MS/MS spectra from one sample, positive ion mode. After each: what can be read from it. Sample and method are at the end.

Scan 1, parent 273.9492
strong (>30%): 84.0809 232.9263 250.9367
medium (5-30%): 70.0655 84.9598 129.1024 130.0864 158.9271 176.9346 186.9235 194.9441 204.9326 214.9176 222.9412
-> Likely inorganic or metal-containing ion. (p = 0.80). Retention 14 s.

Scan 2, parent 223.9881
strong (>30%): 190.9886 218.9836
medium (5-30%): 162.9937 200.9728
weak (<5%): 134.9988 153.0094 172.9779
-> Likely metal adduct ion. (p = 0.58). Retention 14 s.

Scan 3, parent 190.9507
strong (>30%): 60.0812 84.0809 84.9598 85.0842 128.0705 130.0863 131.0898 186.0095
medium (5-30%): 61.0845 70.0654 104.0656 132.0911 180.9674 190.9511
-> No formula scored well. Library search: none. Retention 15 s.

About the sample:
Sample origin: Homo sapiens
Acquired on: Q Exactive
Clinical group: rheumatoid arthritis
Material: feces
Time: 14 days before diet
Treatment: Rox diet
Study: Pilot Data - Human Rheumatoid arthritis
